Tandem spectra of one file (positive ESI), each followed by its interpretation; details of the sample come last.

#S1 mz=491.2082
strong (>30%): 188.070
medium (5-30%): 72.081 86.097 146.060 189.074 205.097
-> Small ions: 86.097 C5H12N+, 72.081 C4H10N+. Often a marker: 86.097 (leucine or isoleucine immonium); isomers are possible. Observed at 0.9 min.

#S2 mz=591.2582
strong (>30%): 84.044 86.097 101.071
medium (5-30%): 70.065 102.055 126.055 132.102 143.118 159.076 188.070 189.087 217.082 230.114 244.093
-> Small ions: 159.076 C6H11N2O3+, 143.118 C7H15N2O+, 126.055 C6H8NO2+, 102.055 C4H8NO2+, 101.071 C4H9N2O+, 86.097 C5H12N+, 84.044 C4H6NO+, 70.065 C4H8N+. Often a marker: 86.097 (leucine or isoleucine immonium), 84.044 (glutamate or glutamine fragment), 70.065 (proline immonium); isomers are possible. Observed at 1.0 min.

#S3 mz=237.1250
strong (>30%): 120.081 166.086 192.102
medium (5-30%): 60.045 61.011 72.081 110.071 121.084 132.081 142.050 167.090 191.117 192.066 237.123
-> Small ions: 142.050 C6H8NO3+, 132.081 C9H10N+, 120.081 C8H10N+, 72.081 C4H10N+, 60.045 C2H6NO+. Often a marker: 120.081 (phenylalanine immonium); isomers are possible. Observed at 1.0 min.

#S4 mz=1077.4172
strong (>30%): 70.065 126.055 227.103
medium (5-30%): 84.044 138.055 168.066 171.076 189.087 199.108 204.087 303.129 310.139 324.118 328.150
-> Small ions: 171.076 C7H11N2O3+, 168.066 C8H10NO3+, 126.055 C6H8NO2+, 84.044 C4H6NO+, 70.065 C4H8N+. Often a marker: 84.044 (glutamate or glutamine fragment), 70.065 (proline immonium); isomers are possible. Observed at 1.0 min.

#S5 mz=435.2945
strong (>30%): 86.096 [C5H12N+] 191.070 [C11H11O3+] 435.297 [precursor]
medium (5-30%): 70.065 [C4H8N+] 72.081 [C4H10N+] 84.081 [C5H10N+] 110.071 [C5H8N3+] 112.112 [C7H14N+] 129.139 [C7H17N2+] 149.023 [C8H5O3+] 163.039 [C9H7O3+] 248.128 [C14H18NO3+ (loss of C9H21N3O)] 256.203 271.212 [C13H27N4O2+ (loss of C10H12O2)]
-> Tentative composition C23H39N4O4+. A better scan would help confirm this. Observed at 1.1 min.

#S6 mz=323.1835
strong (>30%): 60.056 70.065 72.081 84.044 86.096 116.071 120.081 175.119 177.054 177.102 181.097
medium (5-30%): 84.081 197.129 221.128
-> Small ions: 120.081 C8H10N+, 116.071 C5H10NO2+, 86.096 C5H12N+, 84.081 C5H10N+, 84.044 C4H6NO+, 72.081 C4H10N+, 70.065 C4H8N+. Often a marker: 120.081 (phenylalanine immonium), 86.096 (leucine or isoleucine immonium), 84.081 (lysine or pipecolate immonium); isomers are possible. Observed at 0.9 min.

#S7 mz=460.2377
strong (>30%): 70.065 [C4H8N+] 72.081 [C4H10N+] 86.097 [C5H12N+]
medium (5-30%): 84.044 [C4H6NO+] 84.081 [C5H10N+] 102.055 [C4H8NO2+] 129.066 [C5H9N2O2+] 129.102 [C6H13N2O+] 132.102 [C6H14NO2+] 173.092 [C7H13N2O3+] 197.129 [C10H17N2O2+] 201.087 [C8H13N2O4+] 244.093 [C9H14N3O5+] 258.108 [C10H16N3O5+]
-> Likely formula C19H33N5O8 ([M+H]+, ion C19H34N5O8+). Observed at 1.2 min.

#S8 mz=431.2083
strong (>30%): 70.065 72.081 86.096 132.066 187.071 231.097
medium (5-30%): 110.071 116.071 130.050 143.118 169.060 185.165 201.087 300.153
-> Small ions: 169.060 C7H9N2O3+, 143.118 C7H15N2O+, 132.066 C5H10NO3+, 130.050 C5H8NO3+, 116.071 C5H10NO2+, 110.071 C5H8N3+, 86.096 C5H12N+, 72.081 C4H10N+, 70.065 C4H8N+. Often a marker: 110.071 (histidine immonium), 86.096 (leucine or isoleucine immonium), 70.065 (proline immonium); isomers are possible. Observed at 1.2 min.

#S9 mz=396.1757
strong (>30%): 120.081 [C8H10N+] 249.123 [C13H17N2O3+ (loss of C5H9NO4)]
medium (5-30%): 70.065 [C4H8N+] 72.081 [C4H10N+] 84.044 [C4H6NO+] 102.055 [C4H8NO2+] 121.084 136.076 [C8H10NO+] 186.091 [C12H12NO+] 213.087 [C9H13N2O4+ (loss of C9H13NO3)] 231.097 [C9H15N2O5+ (loss of C9H11NO2)] 250.127 277.118 [C14H17N2O4+ (loss of C4H9NO3)]
-> [M+H]+ of C18H25N3O7; a weak lead is Phe-Glu-Thr, CC(O)C(NC(=O)C(CCC(=O)O)NC(=O)C(N)Cc1ccccc1)C(=O)O or something close to it. Observed at 1.2 min.
Possible structures for C18H25N3O7 [M+H]+ (probability): 40% Phe-Glu-Thr, CC(O)C(NC(=O)C(CCC(=O)O)NC(=O)C(N)Cc1ccccc1)C(=O)O; 20% Glu-Phe-Thr, CC(O)C(NC(=O)C(Cc1ccccc1)NC(=O)C(N)CCC(=O)O)C(=O)O; 40% other

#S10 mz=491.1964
strong (>30%): 188.070 [C11H10NO2+]
medium (5-30%): 72.081 [C4H10N+] 86.097 [C5H12N+] 146.060 [C9H8NO+] 189.074 205.097 [C11H13N2O2+]
weak (<5%): 143.118 [C7H15N2O+]
-> Tentative composition C19H31N4O11+. A better scan would help confirm this. Observed at 1.0 min.

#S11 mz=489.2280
strong (>30%): 70.065 [C4H8N+] 72.081 [C4H10N+] 84.045 [C4H6NO+] 86.096 [C5H12N+] 87.055 [C3H7N2O+] 102.055 [C4H8NO2+] 216.098 [C8H14N3O4+] 226.082 [C9H12N3O4+] 244.092 [C9H14N3O5+] 246.145 [C10H20N3O4+]
medium (5-30%): 88.039 [C3H6NO2+] 188.070 [C11H10NO2+] 229.118 [C10H17N2O4+] 359.118 [C13H19N4O8+ (loss of C6H14N2O)]
-> [M+H]+ of C19H32N6O9; a weak lead is CCC(C)C(NC(=O)C(CC(N)=O)NC(=O)C(CCC(=O)O)NC(=O)C(N)CC(N)=O)C(=O)O or something close to it. Likely class: Polypeptides. Observed at 1.0 min.
Possible structures for C19H32N6O9 [M+H]+ (probability): 19% CCC(C)C(NC(=O)C(CC(N)=O)NC(=O)C(CCC(=O)O)NC(=O)C(N)CC(N)=O)C(=O)O; 5% CC(C)CC(NC(=O)C(CC(N)=O)NC(=O)C(CCC(=O)O)NC(=O)C(N)CC(N)=O)C(=O)O (in silico); 76% other

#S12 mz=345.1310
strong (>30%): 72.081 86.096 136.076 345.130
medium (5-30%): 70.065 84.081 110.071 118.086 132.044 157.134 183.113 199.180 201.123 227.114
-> Small ions: 157.134 C8H17N2O+, 136.076 C8H10NO+, 118.086 C5H12NO2+, 110.071 C5H8N3+, 86.096 C5H12N+, 84.081 C5H10N+, 72.081 C4H10N+, 70.065 C4H8N+. Often a marker: 136.076 (tyrosine immonium), 110.071 (histidine immonium), 86.096 (leucine or isoleucine immonium); isomers are possible. Candidate ion formulas, none certain: C15H17N6O4+ (score 0.20, explains 95%). Observed at 1.0 min.

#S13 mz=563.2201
strong (>30%): 70.065 [C4H8N+] 84.081 [C5H10N+] 86.096 [C5H12N+] 130.086 [C6H12NO2+] 187.144 [C9H19N2O2+] 215.139 [C10H19N2O3+] 269.081 [C16H13O4+] 563.223 [precursor]
medium (5-30%): 84.044 [C4H6NO+] 102.055 [C4H8NO2+] 116.071 [C5H10NO2+] 128.070 [C6H10NO2+] 136.076 [C8H10NO+] 239.070 [C15H11O3+]
-> Tentative composition C27H35N2O11+. A better scan would help confirm this. Observed at 1.2 min.

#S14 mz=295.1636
strong (>30%): 86.096 [C5H12N+] 120.081 [C8H10N+ (loss of C7H13NO4)]
medium (5-30%): 69.070 [C5H9+] 70.065 [C4H8N+] 84.044 [C4H6NO+] 84.081 [C5H10N+] 87.100 136.076 [C8H10NO+ (loss of C7H13NO3)] 164.093 166.086 [C9H12NO2+ (loss of C6H11NO2)] 177.102 [C10H13N2O+ (loss of C5H10O3)] 182.081 [C9H12NO3+ (loss of C6H11NO)] 182.129 231.113 [C13H15N2O2+ (loss of C2H8O2)]
-> [M+H]+ of C15H22N2O4; probably H-Leu-Tyr-OH, CC(C)CC(N)C(=O)NC(Cc1ccc(O)cc1)C(=O)O or a near isomer. Likely class: Carboxylic acids and derivatives. Observed at 1.1 min.
Possible structures for C15H22N2O4 [M+H]+ (probability): 27% Ile-Tyr, CCC(C)C(N)C(=O)NC(Cc1ccc(O)cc1)C(=O)O; 11% H-Leu-Tyr-OH, CC(C)CC(N)C(=O)NC(Cc1ccc(O)cc1)C(=O)O; 62% other

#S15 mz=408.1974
strong (>30%): 188.070 [C11H10NO2+]
medium (5-30%): 70.065 [C4H8N+] 84.081 [C5H10N+] 86.097 [C5H12N+] 96.044 [C5H6NO+] 120.081 [C8H10N+] 146.060 [C9H8NO+] 166.086 [C9H12NO2+] 205.097 [C11H13N2O2+] 212.092 [C10H14NO4+ (loss of C6H16N2O5)] 229.118 [C10H17N2O4+ (loss of C6H13NO5)] 288.156 [C12H22N3O5+ (loss of C4H8O4)] 322.173 325.140 [C15H21N2O6+ (loss of CH9NO3)]
-> Likely formula C16H29N3O9 ([M+H]+, ion C16H30N3O9+). A better scan would help confirm this. Observed at 0.9 min.

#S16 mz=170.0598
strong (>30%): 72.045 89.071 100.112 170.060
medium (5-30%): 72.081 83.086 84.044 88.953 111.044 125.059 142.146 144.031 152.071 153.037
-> Ion formula C11H8NO+; adduct and structure open. This ion alone may not settle the call. Some main peaks are unassigned, so the spectrum may be mixed. Observed at 1.0 min.

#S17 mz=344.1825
strong (>30%): 70.065 [C4H8N+] 72.081 [C4H10N+] 86.097 [C5H12N+] 185.092 [C8H13N2O3+ (loss of C7H13NO3)] 229.155 [C11H21N2O3+ (loss of C4H5NO3)]
medium (5-30%): 88.039 [C3H6NO2+] 118.086 [C5H12NO2+] 125.071 [C6H9N2O+] 132.102 [C6H14NO2+] 167.081 [C8H11N2O2+ (loss of C7H15NO4)] 213.087 [C9H13N2O4+ (loss of C6H13NO2)] 239.139 [C12H19N2O3+ (loss of C3H7NO3)] 309.143 [C15H21N2O5+ (loss of H2O + NH3)] 344.182 [precursor]
-> [M+H]+ of C15H25N3O6; a weak lead is Asp-Pro-Ile, CCC(C)C(NC(=O)C1CCCN1C(=O)C(N)CC(=O)O)C(=O)O or something close to it. Observed at 1.2 min.
Possible structures for C15H25N3O6 [M+H]+ (probability): 24% Asp-Pro-Ile, CCC(C)C(NC(=O)C1CCCN1C(=O)C(N)CC(=O)O)C(=O)O; 16% Asp-Pro-Leu, CC(C)CC(NC(=O)C1CCCN1C(=O)C(N)CC(=O)O)C(=O)O; 60% other

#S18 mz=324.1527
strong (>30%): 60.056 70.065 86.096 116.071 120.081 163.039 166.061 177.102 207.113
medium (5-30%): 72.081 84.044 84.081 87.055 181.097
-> Small ions: 120.081 C8H10N+, 116.071 C5H10NO2+, 87.055 C3H7N2O+, 86.096 C5H12N+, 84.081 C5H10N+, 84.044 C4H6NO+, 72.081 C4H10N+, 70.065 C4H8N+. Often a marker: 120.081 (phenylalanine immonium), 86.096 (leucine or isoleucine immonium), 84.081 (lysine or pipecolate immonium); isomers are possible. Candidate ion formulas, none certain: C13H23N3NaO5+ (score 0.12, explains 100%). Observed at 1.0 min.

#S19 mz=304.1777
strong (>30%): 85.028 [C4H5O2+] 86.096 [C5H12N+] 125.060 [C7H9O2+ (loss of C7H17NO4)] 127.050 132.102 [C6H14NO2+ (loss of C8H12O4)] 143.070 [C7H11O3+ (loss of C7H15NO3)] 304.175 [precursor]
medium (5-30%): 60.081 [C3H10N+] 100.076 [C5H10NO+] 146.081 [C6H12NO3+ (loss of C8H14O3)] 173.056 227.091 [C11H15O5+ (loss of C3H11NO)] 244.027 245.102 [C11H17O6+ (loss of C3H9N)]
-> Likely formula C14H25NO6 ([M+H]+, ion C14H26NO6+). Observed at 1.1 min.

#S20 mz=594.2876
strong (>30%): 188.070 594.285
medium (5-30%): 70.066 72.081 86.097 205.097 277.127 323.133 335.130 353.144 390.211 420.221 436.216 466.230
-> Small ions: 86.097 C5H12N+, 72.081 C4H10N+, 70.066 C4H8N+. Often a marker: 86.097 (leucine or isoleucine immonium), 70.066 (proline immonium); isomers are possible. Observed at 1.0 min.

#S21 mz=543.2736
strong (>30%): 70.065 [C4H8N+] 212.103 [C9H14N3O3+] 301.150
medium (5-30%): 72.081 [C4H10N+] 86.096 [C5H12N+] 102.055 [C4H8NO2+] 167.082 [C8H11N2O2+] 184.107 [C8H14N3O2+] 187.071 [C7H11N2O4+] 188.070 [C11H10NO2+] 204.098 [C7H14N3O4+] 215.139 [C10H19N2O3+] 284.123 [C12H18N3O5+] 302.153
-> Likely formula C23H38N6O9 ([M+H]+, ion C23H39N6O9+). Observed at 1.0 min.

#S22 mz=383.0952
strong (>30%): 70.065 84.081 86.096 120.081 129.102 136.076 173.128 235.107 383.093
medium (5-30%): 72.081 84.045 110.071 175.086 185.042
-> Small ions: 136.076 C8H10NO+, 120.081 C8H10N+, 110.071 C5H8N3+, 86.096 C5H12N+, 84.081 C5H10N+, 84.045 C4H6NO+, 72.081 C4H10N+, 70.065 C4H8N+. Often a marker: 136.076 (tyrosine immonium), 120.081 (phenylalanine immonium), 110.071 (histidine immonium); isomers are possible. Candidate ion formulas, none certain: C11H20N4O9P+ (score 0.26, explains 100%). Observed at 1.1 min.

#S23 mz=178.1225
strong (>30%): 119.049 [C8H7O+ (loss of C3H9N)] 178.123 [precursor]
medium (5-30%): 58.066 [C3H8N+ (loss of C8H8O)] 91.054 [C7H7+ (loss of C4H9NO)]
weak (<5%): 120.052 128.951 146.961
-> Ion formula C11H16NO+; adduct and structure open. A better scan would help confirm this. Observed at 1.2 min.
Possible structures for C11H16NO [M]+ (probability): 34% (2-formylphenyl)methyl-trimethylazanium, C[N+](C)(C)Cc1ccccc1C=O; 17% (3-formylphenyl)methyl-trimethylazanium, C[N+](C)(C)Cc1cccc(C=O)c1; 7% trimethyl(phenacyl)azanium, C[N+](C)(C)CC(=O)c1ccccc1; 5% (4-formylphenyl)methyl-trimethylazanium, C[N+](C)(C)Cc1ccc(C=O)cc1; 37% other

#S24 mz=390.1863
strong (>30%): 84.044 [C4H6NO+] 86.097 [C5H12N+] 102.055 [C4H8NO2+] 132.102 [C6H14NO2+]
medium (5-30%): 72.081 [C4H10N+] 129.066 [C5H9N2O2+] 149.023 [C8H5O3+] 195.076 [C9H11N2O3+ (loss of C7H17NO5)] 197.128 [C10H17N2O2+ (loss of C6H11NO6)] 213.087 [C9H13N2O4+ (loss of C7H15NO4)] 231.097 [C9H15N2O5+ (loss of C7H13NO3)] 241.082 [C10H13N2O5+ (loss of C6H15NO3)] 243.133 [C11H19N2O4+ (loss of C5H9NO4)] 259.092 [C10H15N2O6+ (loss of C6H13NO2)]
-> [M+H]+ of C16H27N3O8; a weak lead is Glu-Glu-Leu, CC(C)CC(NC(=O)C(CCC(=O)O)NC(=O)C(N)CCC(=O)O)C(=O)O or something close to it. Likely class: Polypeptides. Observed at 1.1 min.
Possible structures for C16H27N3O8 [M+H]+ (probability): 34% Glu-Glu-Leu, CC(C)CC(NC(=O)C(CCC(=O)O)NC(=O)C(N)CCC(=O)O)C(=O)O; 10% Glu-Glu-Ile, CCC(C)C(NC(=O)C(CCC(=O)O)NC(=O)C(N)CCC(=O)O)C(=O)O; 56% other

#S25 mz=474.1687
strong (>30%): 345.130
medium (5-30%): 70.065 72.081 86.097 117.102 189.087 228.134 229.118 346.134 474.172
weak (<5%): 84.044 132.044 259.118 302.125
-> Small ions: 117.102 C5H13N2O+, 86.097 C5H12N+, 72.081 C4H10N+, 70.065 C4H8N+. Candidate ion formulas, none certain: C23H28N3O6S+ (score 0.22, explains 100%). Observed at 0.9 min.

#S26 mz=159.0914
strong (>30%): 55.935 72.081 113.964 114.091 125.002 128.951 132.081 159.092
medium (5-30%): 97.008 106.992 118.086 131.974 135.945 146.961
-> Tentative composition C10H11N2+. Some main peaks are unassigned, so the spectrum may be mixed. Observed at 1.0 min.

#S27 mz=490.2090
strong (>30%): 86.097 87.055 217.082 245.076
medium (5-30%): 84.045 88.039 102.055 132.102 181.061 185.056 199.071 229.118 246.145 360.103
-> Small ions: 132.102 C6H14NO2+, 102.055 C4H8NO2+, 88.039 C3H6NO2+, 87.055 C3H7N2O+, 86.097 C5H12N+, 84.045 C4H6NO+. Often a marker: 86.097 (leucine or isoleucine immonium), 84.045 (glutamate or glutamine fragment); isomers are possible. Observed at 1.1 min.

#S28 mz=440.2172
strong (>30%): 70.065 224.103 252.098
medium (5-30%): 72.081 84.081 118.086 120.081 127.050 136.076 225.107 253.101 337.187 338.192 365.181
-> Small ions: 136.076 C8H10NO+, 127.050 C5H7N2O2+, 120.081 C8H10N+, 118.086 C5H12NO2+, 84.081 C5H10N+, 72.081 C4H10N+, 70.065 C4H8N+. Often a marker: 70.065 (proline immonium); isomers are possible. Observed at 1.2 min.

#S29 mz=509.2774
strong (>30%): 112.112 [C7H14N+] 129.139 [C7H17N2+] 364.118 [C21H18NO5+ (loss of C7H19N3)] 509.276 [precursor]
medium (5-30%): 70.065 [C4H8N+] 72.081 [C4H10N+] 84.081 [C5H10N+] 86.097 [C5H12N+] 120.081 [C8H10N+] 136.076 [C8H10NO+] 236.091 [C12H14NO4+] 307.057 365.121 435.191 [C25H27N2O5+ (loss of C3H10N2)]
-> Likely formula C28H36N4O5 ([M+H]+, ion C28H37N4O5+). A better scan would help confirm this. Observed at 1.2 min.

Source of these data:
Sample origin: Mus musculus
MS platform: Q Exactive
Preparation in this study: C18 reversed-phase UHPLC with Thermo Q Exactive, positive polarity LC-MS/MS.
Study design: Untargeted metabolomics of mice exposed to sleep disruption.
Run details: method: C18 reversed-phase UHPLC, positive mode, Q Exactive; treatment: sleep disruption (group not specified); strain: C57BL/6N
Data set: ONR MouseStudy
Keywords: Sleep disruption
MassIVE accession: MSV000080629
